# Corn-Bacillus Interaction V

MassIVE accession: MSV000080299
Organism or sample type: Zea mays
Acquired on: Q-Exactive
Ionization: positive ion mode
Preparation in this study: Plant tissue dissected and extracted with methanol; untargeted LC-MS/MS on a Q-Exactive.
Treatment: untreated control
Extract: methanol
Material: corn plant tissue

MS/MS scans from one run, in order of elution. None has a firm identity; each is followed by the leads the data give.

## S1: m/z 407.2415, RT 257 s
80.949	6
90.977	6
113.001	8
147.045	10
164.972	5
169.029	27
184.050	63
185.059	23	C12H9O2+
199.067	6
215.068	115
216.074	24
238.159	5
277.779	6
309.170	6	C17H25O5+
407.241	999	C21H36NaO6+ (precursor)
What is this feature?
Ion formula probably C21H36NaO6+. A better scan would help confirm this. (p = 0.75)

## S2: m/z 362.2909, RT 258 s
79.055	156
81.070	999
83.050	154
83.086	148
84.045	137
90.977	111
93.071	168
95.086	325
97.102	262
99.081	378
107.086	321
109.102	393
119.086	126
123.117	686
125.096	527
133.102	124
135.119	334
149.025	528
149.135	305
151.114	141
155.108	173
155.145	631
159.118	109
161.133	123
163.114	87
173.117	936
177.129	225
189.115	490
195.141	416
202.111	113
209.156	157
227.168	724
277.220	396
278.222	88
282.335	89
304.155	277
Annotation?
Composition C19H40NO5+; not identified further. A better scan would help confirm this.

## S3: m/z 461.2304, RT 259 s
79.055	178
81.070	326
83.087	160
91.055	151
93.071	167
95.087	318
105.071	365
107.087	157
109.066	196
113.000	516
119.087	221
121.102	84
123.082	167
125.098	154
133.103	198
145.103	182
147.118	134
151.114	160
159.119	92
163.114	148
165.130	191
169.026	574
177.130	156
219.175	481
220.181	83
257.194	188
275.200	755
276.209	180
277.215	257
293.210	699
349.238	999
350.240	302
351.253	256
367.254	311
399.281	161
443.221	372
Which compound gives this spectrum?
Neutral losses: H2O to 443.221. Low-mass fragments fit 81.070 C6H9+.

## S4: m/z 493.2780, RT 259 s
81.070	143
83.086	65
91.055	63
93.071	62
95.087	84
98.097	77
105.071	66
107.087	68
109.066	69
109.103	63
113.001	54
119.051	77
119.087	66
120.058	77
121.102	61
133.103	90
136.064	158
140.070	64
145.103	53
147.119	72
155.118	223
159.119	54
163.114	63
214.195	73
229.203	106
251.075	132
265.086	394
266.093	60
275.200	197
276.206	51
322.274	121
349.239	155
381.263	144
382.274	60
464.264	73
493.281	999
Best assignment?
Low-mass fragments fit 155.118 C8H15N2O+, 81.070 C6H9+.

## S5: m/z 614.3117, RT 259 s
81.070	82	C6H9+
93.070	36
95.086	51	C7H11+
105.070	31
107.086	37
109.065	35
114.037	53	C5H8NS+
119.086	32
121.101	29
129.066	29
133.101	34
147.117	45	C11H15+
168.084	145	C9H14NS+
173.132	34
216.057	48
231.044	116
255.080	40
264.142	63	C15H22NOS+
269.096	33
270.103	160	C18H12N3+
271.109	57
275.200	89	C18H27O2+
296.167	437	C16H26NO2S+
297.170	91
307.225	29
364.231	52	C21H34NO2S+
382.241	78	C21H36NO3S+
383.245	29
398.187	338	C19H30N2O5S+•
399.192	145
400.193	31
467.257	999	C24H39N2O5S+
468.261	338
469.259	73
539.278	125	C27H43N2O7S+
540.281	55
Annotation?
Likely formula C29H47N3O9S ([M+H]+, ion C29H48N3O9S+). Likely class: Carboxylic acids and derivatives. Another ion of the same compound would help confirm this. (p = 0.72)

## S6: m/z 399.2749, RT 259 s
79.055	148	C6H7+
81.071	154	C6H9+
83.086	477	C6H11+
85.102	86	C6H13+
93.071	134	C7H9+
95.050	127
95.086	98	C7H11+
97.101	554	C7H13+
101.061	119	C5H9O2+
105.071	53	C8H9+
107.086	257	C8H11+
109.102	132
111.045	147
115.113	142
121.102	58	C9H13+
125.096	999	C8H13O+
126.100	57
129.056	126
131.087	55
135.082	155
147.044	270	C9H7O2+
147.067	67
153.092	197	C9H13O2+
163.114	125
171.104	174
189.112	954	C9H17O4+
190.118	141
223.136	116
227.132	187
275.200	218
293.211	574	C18H29O3+
294.218	97
337.208	46
365.236	140
367.252	46
399.281	188
Annotation?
Ion formula probably C22H39O6+. Another ion of the same compound would help confirm this. (p = 0.67)

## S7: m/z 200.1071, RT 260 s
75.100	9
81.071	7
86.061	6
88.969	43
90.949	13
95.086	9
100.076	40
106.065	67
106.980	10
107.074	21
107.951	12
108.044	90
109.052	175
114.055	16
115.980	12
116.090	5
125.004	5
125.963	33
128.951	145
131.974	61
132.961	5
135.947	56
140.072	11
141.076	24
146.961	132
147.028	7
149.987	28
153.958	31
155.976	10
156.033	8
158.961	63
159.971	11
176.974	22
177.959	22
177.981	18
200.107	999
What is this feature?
Composition C13H14NO+; not identified further. A better scan would help confirm this.

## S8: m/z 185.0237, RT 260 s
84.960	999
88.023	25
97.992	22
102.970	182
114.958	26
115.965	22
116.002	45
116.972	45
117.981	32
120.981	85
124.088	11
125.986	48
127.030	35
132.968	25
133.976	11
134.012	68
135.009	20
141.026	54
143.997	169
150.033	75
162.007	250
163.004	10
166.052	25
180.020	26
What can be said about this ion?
Reads as calcium adduct ion (CaC5H9N2O3+). (p = 0.93)

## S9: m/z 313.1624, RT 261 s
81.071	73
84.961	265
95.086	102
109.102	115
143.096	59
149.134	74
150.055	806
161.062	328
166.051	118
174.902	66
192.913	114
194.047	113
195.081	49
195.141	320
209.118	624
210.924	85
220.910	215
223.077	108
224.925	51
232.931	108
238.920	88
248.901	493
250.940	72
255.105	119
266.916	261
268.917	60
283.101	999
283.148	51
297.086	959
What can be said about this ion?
Ion formula probably C14H26NaO6+. Another ion of the same compound would help confirm this. Much of the strong signal is not assigned to this ion.

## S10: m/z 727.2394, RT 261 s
81.071	18
91.055	45	C7H7+
107.050	44
109.102	17
119.049	89	C8H7O+
147.044	999	C9H7O2+
148.047	85
157.066	28
167.070	180	C9H11O3+
168.075	15
181.050	94	C9H9O4+
213.057	14
217.089	36
229.147	55
230.060	19
233.082	18
245.058	51
245.081	953	C14H13O4+
246.084	162
261.226	39
279.107	37
307.096	77	C19H15O4+
324.103	15
335.094	29
339.124	93	C20H19O5+
352.100	18
353.106	19
367.118	152	C21H19O6+
368.128	48
384.123	18
399.144	215	C22H23O7+
400.148	61
417.161	52
447.356	16
563.201	54
599.511	17
Identity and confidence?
Likely formula C40H38O13 ([M+H]+, ion C40H39O13+). (p = 0.74).
Structure candidates for C40H38O13 [M+H]+, most likely first: COc1cc(C2OC(c3cc(OC)c(O)c(OC)c3)C(COC(=O)C=Cc3ccc(O)cc3)C2COC(=O)C=Cc2ccc(O)cc2)cc(C=O)c1O: 10%; other: 90%

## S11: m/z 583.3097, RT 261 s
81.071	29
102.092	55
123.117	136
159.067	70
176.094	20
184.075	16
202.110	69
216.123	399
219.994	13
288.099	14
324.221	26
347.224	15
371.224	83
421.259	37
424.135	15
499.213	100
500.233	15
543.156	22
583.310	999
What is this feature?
Ion formula probably C28H48NaO11+. Another ion of the same compound would help confirm this.

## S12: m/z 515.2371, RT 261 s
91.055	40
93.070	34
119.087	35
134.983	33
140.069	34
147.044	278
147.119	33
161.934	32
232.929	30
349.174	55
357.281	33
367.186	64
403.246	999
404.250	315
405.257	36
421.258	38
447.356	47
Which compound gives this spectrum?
Ion formula probably C23H41NaO9P+. Another ion of the same compound would help confirm this.

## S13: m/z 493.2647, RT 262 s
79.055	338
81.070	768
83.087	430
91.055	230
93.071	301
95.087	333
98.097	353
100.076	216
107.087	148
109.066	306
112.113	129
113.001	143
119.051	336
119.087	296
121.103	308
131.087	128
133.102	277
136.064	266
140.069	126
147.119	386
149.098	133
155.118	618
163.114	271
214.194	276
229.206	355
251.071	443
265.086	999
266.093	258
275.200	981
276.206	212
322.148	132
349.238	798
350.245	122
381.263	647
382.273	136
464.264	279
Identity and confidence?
Low-mass fragments fit 155.118 C8H15N2O+, 100.076 C5H10NO+, 81.070 C6H9+.

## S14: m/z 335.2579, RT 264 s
79.055	257	C6H7+
81.070	773	C6H9+
82.074	56
83.086	97	C6H11+
91.055	116	C7H7+
93.070	407	C7H9+
95.050	36
95.086	786	C7H11+
96.089	42
97.066	45	C6H9O+
105.070	193	C8H9+
107.086	288	C8H11+
109.101	450	C8H13+
113.097	38
117.071	46	C9H9+
119.087	190
121.101	425	C9H13+
123.117	216	C9H15+
129.055	99	C6H9O3+
131.087	148
133.103	148
135.117	218	C10H15+
137.134	35
145.103	139
147.118	94
149.134	167
159.119	112
161.134	110
163.150	54
173.134	102
204.936	40
243.211	242	C18H27+
261.221	195	C18H29O+
280.238	38
317.252	51
335.257	999	C21H35O3+ (precursor)
Best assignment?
A weak lead: MG 18:3, C21H36O4, [M+H-H2O]+. (p = 0.69)

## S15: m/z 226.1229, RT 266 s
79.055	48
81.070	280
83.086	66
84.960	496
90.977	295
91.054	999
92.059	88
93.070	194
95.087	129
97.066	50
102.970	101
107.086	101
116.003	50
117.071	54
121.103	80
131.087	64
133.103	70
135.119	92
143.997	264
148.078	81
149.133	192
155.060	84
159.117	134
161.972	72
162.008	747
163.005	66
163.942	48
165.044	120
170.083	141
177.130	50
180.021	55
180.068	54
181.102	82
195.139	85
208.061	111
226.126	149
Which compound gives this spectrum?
Ion formula probably C15H16NO+. Much of the strong signal is not assigned to this ion.

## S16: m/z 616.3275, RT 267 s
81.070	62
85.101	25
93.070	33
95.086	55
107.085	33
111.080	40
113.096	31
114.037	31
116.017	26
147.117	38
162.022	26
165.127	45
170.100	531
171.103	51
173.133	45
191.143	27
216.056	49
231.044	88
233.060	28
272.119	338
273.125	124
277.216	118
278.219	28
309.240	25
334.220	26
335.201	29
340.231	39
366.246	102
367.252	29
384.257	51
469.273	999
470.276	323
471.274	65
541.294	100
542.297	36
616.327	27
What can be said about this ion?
Neutral losses: C2H5NO2 to 541.294. Low-mass fragments fit 95.086 C7H11+, 81.070 C6H9+.
